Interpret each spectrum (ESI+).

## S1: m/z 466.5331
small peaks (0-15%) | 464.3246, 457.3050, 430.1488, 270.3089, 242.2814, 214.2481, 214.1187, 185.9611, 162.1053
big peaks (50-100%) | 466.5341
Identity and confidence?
Best ion formula, uncertain: C32H68N+. RT 10.8 min.

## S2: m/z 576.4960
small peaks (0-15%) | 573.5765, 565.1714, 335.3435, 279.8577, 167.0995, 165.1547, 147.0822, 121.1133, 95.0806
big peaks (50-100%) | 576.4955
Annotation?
The ion is C34H67NNaO4+. Another ion of the same compound would help confirm this. RT 11.8 min.

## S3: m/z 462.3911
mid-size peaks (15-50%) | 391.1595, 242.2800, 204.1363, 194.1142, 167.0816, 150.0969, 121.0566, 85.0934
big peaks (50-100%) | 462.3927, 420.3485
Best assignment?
The ion is C27H53NNaO3+. Another ion of the same compound would help confirm this. Some main peaks are unassigned, so the spectrum may be mixed. RT 10.5 min.

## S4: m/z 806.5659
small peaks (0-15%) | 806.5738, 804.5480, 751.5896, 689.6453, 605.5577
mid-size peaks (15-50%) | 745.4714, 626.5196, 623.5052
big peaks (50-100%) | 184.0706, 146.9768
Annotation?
Best ion formula, uncertain: C46H81NO8P+. RT 10.3 min.

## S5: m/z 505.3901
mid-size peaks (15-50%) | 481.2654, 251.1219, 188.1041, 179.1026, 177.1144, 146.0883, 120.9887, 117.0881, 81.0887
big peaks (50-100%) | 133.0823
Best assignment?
Best ion formula, uncertain: C31H53O5+. A better scan would help confirm this. Some main peaks are unassigned, so the spectrum may be mixed. RT 9.7 min.

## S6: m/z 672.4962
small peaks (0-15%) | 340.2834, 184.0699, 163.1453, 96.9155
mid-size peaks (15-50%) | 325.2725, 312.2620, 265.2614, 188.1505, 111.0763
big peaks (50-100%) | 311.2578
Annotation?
Best ion formula, uncertain: C37H71NO7P+. A better scan would help confirm this. RT 9.4 min.

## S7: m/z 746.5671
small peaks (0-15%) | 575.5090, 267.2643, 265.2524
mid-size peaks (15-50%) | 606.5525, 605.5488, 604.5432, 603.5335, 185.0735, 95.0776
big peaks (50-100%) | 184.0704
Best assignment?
Best ion formula, uncertain: C41H81NO8P+. RT 7.5 min.

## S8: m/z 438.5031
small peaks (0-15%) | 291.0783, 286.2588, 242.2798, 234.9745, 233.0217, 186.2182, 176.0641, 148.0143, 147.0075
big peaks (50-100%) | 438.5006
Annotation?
Best ion formula, uncertain: C30H64N+. A better scan would help confirm this. RT 12.8 min.

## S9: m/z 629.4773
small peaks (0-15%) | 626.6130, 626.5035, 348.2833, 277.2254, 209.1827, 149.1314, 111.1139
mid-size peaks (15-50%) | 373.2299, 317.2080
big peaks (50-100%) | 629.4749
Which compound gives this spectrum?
Best ion formula, uncertain: C37H66NaO6+. Another ion of the same compound would help confirm this. RT 11.3 min.

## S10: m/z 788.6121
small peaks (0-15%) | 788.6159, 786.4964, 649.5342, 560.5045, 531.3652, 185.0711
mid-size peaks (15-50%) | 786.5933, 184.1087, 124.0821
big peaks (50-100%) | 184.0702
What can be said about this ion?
Best ion formula, uncertain: C44H87NO8P+. RT 12.8 min.

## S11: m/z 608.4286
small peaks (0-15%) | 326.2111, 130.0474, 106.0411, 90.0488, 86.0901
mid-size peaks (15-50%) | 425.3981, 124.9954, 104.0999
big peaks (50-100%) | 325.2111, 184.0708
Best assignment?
Likely the lipid PC 23:0 (C31H62NO8P, [M+H]+). Estimated probability 0.74. RT 8.6 min.
Peak assignments: 325.2111 = C15H34O5P+ | 326.2111 = C21H28NO2+ | 425.3981 = C27H53O3+

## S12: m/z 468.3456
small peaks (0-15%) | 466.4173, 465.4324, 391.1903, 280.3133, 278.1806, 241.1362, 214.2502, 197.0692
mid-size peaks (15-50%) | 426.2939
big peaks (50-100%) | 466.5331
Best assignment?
Best ion formula, uncertain: C28H47NNaO3+. Another ion of the same compound would help confirm this. Some main peaks are unassigned, so the spectrum may be mixed. RT 9.8 min.

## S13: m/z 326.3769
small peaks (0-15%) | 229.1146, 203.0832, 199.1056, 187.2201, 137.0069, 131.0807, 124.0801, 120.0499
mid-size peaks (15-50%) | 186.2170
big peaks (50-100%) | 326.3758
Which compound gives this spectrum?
Best ion formula, uncertain: C22H48N+. RT 7.9 min.

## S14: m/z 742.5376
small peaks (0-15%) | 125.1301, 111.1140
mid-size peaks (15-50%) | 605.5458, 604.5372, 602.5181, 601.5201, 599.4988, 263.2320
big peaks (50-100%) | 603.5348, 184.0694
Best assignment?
The ion is C41H77NO8P+. RT 13.3 min.

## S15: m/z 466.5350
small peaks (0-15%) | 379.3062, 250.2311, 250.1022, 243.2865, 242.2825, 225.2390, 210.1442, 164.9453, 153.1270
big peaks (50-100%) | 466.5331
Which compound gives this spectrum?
Best ion formula, uncertain: C32H68N+. A better scan would help confirm this. RT 11.8 min.

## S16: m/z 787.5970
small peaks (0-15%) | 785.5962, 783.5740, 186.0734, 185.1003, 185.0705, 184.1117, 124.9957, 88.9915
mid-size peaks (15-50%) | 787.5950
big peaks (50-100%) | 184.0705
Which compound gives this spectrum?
Best ion formula, uncertain: C43H84N2O8P+. RT 11.8 min.

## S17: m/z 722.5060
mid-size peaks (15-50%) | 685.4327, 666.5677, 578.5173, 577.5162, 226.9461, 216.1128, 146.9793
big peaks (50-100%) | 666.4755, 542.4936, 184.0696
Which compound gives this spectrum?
Best ion formula, uncertain: C41H73NO7P+. A better scan would help confirm this. RT 13.1 min.

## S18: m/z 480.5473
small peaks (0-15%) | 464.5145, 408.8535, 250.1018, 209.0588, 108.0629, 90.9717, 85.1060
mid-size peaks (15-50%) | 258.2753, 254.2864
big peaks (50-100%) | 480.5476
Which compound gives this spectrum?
Best ion formula, uncertain: C33H70N+. A better scan would help confirm this. RT 12.4 min.

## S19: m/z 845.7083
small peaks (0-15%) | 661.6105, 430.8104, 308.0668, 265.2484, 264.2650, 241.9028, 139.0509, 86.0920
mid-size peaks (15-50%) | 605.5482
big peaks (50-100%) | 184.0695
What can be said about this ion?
Best ion formula, uncertain: C48H98N2O7P+. RT 13.3 min.

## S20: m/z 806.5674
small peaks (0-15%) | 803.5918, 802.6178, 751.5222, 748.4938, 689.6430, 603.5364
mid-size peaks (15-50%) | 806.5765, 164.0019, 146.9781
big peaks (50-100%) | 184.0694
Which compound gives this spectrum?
Best ion formula, uncertain: C46H81NO8P+. RT 11.2 min.

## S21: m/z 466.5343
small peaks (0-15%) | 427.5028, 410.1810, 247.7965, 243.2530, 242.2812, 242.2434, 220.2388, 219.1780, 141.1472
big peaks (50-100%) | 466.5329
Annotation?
Best ion formula, uncertain: C32H68N+. RT 12.4 min.

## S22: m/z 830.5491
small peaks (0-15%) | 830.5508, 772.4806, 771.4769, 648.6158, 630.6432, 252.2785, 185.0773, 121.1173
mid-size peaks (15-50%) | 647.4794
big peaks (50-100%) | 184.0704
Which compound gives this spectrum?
Best ion formula, uncertain: C44H81NO11P+. A better scan would help confirm this. RT 7.8 min.

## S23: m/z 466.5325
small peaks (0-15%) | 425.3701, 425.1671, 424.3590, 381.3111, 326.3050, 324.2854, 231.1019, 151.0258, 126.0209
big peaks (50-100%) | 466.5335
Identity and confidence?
Best ion formula, uncertain: C32H68N+. A better scan would help confirm this. RT 10.3 min.

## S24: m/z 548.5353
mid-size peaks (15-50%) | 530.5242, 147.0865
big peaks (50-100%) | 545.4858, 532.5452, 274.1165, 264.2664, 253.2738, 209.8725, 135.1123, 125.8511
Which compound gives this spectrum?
Best ion formula, uncertain: C36H70NO2+. A better scan would help confirm this. Some main peaks are unassigned, so the spectrum may be mixed. RT 11.2 min.

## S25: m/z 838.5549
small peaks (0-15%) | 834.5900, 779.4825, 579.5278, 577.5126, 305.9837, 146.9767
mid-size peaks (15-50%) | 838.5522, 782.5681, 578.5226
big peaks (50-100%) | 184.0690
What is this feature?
Best ion formula, uncertain: C46H81NO10P+. A better scan would help confirm this. RT 9.1 min.

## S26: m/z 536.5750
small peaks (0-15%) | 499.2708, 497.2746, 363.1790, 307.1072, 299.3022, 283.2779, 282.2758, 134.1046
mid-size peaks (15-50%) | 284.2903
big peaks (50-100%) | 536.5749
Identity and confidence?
Best ion formula, uncertain: C36H74NO+. A better scan would help confirm this. RT 10.3 min.

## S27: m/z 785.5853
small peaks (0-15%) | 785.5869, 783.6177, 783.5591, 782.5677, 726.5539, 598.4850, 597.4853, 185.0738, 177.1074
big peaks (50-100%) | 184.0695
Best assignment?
Best ion formula, uncertain: C43H82N2O8P+. A better scan would help confirm this. RT 11.8 min.

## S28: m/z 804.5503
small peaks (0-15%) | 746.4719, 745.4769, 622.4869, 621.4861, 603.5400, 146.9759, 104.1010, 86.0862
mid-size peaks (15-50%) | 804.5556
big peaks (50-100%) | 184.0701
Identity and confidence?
Best ion formula, uncertain: C46H79NO8P+. RT 9.3 min.

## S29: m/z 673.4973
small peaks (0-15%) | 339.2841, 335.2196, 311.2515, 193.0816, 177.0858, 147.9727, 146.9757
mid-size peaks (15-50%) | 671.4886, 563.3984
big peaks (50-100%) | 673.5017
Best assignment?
Best ion formula, uncertain: C39H70NaO7+. Another ion of the same compound would help confirm this. RT 10.5 min.

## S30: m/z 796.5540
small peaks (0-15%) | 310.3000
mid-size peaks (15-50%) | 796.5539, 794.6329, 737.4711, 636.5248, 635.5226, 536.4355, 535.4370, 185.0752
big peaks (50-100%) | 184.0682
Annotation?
Best ion formula, uncertain: C44H79NO9P+. A better scan would help confirm this. RT 8.4 min.

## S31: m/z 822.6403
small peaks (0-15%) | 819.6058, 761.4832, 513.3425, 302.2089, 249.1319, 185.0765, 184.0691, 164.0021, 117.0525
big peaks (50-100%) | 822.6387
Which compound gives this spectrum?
Best ion formula, uncertain: C46H89NNaO9+. Another ion of the same compound would help confirm this. RT 12.1 min.

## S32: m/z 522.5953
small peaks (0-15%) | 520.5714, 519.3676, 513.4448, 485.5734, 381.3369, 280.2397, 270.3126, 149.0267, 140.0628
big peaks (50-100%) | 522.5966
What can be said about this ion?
Best ion formula, uncertain: C36H76N+. A better scan would help confirm this. RT 9.3 min.

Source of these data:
Species named by the depositors: Homo sapiens
Mass spectrometer: maXis
Preparation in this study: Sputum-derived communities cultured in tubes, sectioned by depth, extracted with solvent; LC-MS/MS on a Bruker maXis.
Material: sputum culture section
Treatment: untreated
Data set: 3D WinCF Tubes
